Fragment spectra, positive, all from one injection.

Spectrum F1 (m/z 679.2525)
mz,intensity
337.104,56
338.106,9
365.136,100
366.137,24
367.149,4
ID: Formula candidates: C40H39O10+ (score 0.16, explains 100%). It comes off at 8 s.

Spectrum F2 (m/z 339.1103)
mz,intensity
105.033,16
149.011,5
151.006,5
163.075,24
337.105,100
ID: Tentatively Diethylene glycol dibenzoate, O=C(OCCOCCOC(=O)c1ccccc1)c1ccccc1 (C18H18O5, [M+Na]+). The selected precursor is its M+2 isotope peak. It comes off at 11 s.

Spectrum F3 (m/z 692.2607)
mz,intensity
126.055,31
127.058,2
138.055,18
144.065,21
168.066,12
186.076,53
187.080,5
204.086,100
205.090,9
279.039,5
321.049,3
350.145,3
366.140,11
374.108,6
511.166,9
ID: [M+H]+ of C26H45NO20; a weak lead is alpha-Galp-(1->4)-[alpha-Fucp-(1->2)]-Galp-(1->4)-GlcpNAc, CC(=O)NC1C(O)OC(CO)C(OC2OC(CO)C(OC3OC(CO)C(O)C(O)C3O)C(O)C2OC2OC(C)C(O)C(O)C2O)C1O or something close to it. Likely class: Organooxygen compounds. It comes off at 17 s.
Fragment ions: m/z 126.055 C6H8NO2+ | m/z 138.055 C7H8NO2+ | m/z 144.065 C6H10NO3+ | m/z 168.066 C8H10NO3+ | m/z 186.076 C8H12NO4+ | m/z 204.086 C8H14NO5+ | m/z 366.140 C14H24NO10+ | m/z 511.166 C20H31O15+

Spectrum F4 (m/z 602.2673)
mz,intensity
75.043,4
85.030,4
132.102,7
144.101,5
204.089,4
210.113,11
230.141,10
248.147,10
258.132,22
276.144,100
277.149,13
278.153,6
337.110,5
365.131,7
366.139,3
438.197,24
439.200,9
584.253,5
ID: C24H44NO16+; most likely C24H43NO16 as [M+H]+. No structure assigned. It comes off at 38 s.
Fragment ions: m/z 85.030 C4H5O2+ | m/z 132.102 C6H14NO2+ | m/z 144.101 C7H14NO2+ | m/z 210.113 C11H16NO3+ | m/z 230.141 C11H20NO4+ | m/z 248.147 C18H18N+ | m/z 258.132 C12H20NO5+ | m/z 276.144 C12H22NO6+ | m/z 337.110 C13H21O10+ | m/z 365.131 C11H25O13+ | m/z 438.197 C18H32NO11+ | m/z 584.253 C24H42NO15+ loss of H2O

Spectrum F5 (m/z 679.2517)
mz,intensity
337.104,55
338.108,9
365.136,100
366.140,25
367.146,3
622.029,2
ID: Formula candidates: C40H39O10+ (score 0.12, explains 95%). It comes off at 40 s.

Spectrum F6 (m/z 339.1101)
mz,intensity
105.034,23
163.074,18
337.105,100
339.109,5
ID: [M+Na]+ of C18H18O5, probably Diethylene glycol dibenzoate, O=C(OCCOCCOC(=O)c1ccccc1)c1ccccc1. The selected precursor is its M+2 isotope peak. It comes off at 53 s.

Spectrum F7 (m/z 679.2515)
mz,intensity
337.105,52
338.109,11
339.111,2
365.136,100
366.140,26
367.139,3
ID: Formula candidates: C40H39O10+ (score 0.19, explains 100%). It comes off at 74 s.

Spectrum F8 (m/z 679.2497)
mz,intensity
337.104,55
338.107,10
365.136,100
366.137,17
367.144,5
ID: Formula candidates: C29H43O18+ (score 0.12, explains 100%). It comes off at 107 s.

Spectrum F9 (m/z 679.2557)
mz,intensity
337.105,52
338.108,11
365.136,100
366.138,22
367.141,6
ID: Formula candidates: C33H43O15+ (score 0.17, explains 100%); C40H39O10+ (score 0.11, explains 100%). It comes off at 138 s.

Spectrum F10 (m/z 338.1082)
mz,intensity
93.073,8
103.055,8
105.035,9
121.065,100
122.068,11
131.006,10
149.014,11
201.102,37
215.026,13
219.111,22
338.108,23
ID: Tentatively Diethylene glycol dibenzoate, O=C(OCCOCCOC(=O)c1ccccc1)c1ccccc1 (C18H18O5, [M+Na]+). The selected precursor is its M+1 isotope peak. It comes off at 155 s.

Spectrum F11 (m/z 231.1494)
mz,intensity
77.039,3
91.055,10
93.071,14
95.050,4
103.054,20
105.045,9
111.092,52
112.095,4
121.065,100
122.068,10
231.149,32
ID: The ion is C14H19N2O+. This scan alone may not settle the call. It comes off at 162 s.
Fragment ions: m/z 91.055 C7H7+ | m/z 93.071 C7H9+ | m/z 103.054 C8H7+ | m/z 105.045 C6H5N2+ | m/z 111.092 C6H11N2+ | m/z 121.065 C8H9O+ | m/z 231.149 C14H19N2O+ (precursor)

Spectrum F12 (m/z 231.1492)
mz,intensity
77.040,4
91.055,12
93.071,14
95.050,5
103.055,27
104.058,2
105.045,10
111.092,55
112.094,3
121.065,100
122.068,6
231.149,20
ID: The ion is C14H19N2O+. This scan alone may not settle the call. It comes off at 165 s.
Fragment ions: m/z 91.055 C7H7+ | m/z 93.071 C7H9+ | m/z 95.050 C6H7O+ | m/z 103.055 C8H7+ | m/z 105.045 C6H5N2+ | m/z 111.092 C6H11N2+ | m/z 121.065 C8H9O+ | m/z 231.149 C14H19N2O+ (precursor)

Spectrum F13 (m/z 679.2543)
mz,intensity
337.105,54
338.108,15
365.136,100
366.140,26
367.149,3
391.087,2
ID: Formula candidates: C40H39O10+ (score 0.14, explains 100%). It comes off at 169 s.

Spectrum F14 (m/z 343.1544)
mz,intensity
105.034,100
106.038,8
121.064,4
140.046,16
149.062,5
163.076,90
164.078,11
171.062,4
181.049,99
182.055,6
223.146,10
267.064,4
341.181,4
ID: Best ion formula, uncertain: C20H23O5+. It comes off at 197 s.
Fragment ions: m/z 105.034 C7H5O+ | m/z 121.064 C8H9O+ | m/z 149.062 C9H9O2+ | m/z 163.076 C10H11O2+ | m/z 181.049 C9H9O4+
Ranked candidates for C20H22O5 [M+H]+: Di(propylene glycol) dibenzoate, CC(COCC(C)OC(=O)c1ccccc1)OC(=O)c1ccccc1 (0.13) | 2-(2-benzoyloxypropoxy)propyl benzoate, CC(COC(=O)c1ccccc1)OCC(C)OC(=O)c1ccccc1 (0.07) | something else (0.80)

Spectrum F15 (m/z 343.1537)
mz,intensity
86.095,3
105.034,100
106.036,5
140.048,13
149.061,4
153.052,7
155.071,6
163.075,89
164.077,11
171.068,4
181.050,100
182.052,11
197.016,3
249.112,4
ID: [M+H]+ of C20H22O5; a weak lead is Di(propylene glycol) dibenzoate, CC(COCC(C)OC(=O)c1ccccc1)OC(=O)c1ccccc1 or something close to it. It comes off at 198 s.
Fragment ions: m/z 105.034 C7H5O+ | m/z 149.061 C9H9O2+ | m/z 155.071 C8H11O3+ | m/z 163.075 C10H11O2+ | m/z 181.050 C9H9O4+ | m/z 249.112 C14H17O4+ loss of C6H6O
Ranked candidates for C20H22O5 [M+H]+: Di(propylene glycol) dibenzoate, CC(COCC(C)OC(=O)c1ccccc1)OC(=O)c1ccccc1 (0.31) | 2-(2-benzoyloxypropoxy)propyl benzoate, CC(COC(=O)c1ccccc1)OCC(C)OC(=O)c1ccccc1 (0.18) | 3-(3-benzoyloxypropoxy)propyl benzoate, O=C(OCCCOCCCOC(=O)c1ccccc1)c1ccccc1 (0.08) | 3-(2-benzoyloxypropoxy)propyl benzoate, CC(COCCCOC(=O)c1ccccc1)OC(=O)c1ccccc1 (0.03) | something else (0.40)

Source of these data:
Sample origin: Homo sapiens
Acquired on: maXis
Preparation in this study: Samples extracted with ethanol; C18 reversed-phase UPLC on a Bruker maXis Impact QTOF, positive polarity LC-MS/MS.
This injection: material: feces; method: C18 RP-UPLC maXis Impact positive mode; clinical group: healthy late preterm infant
Accession: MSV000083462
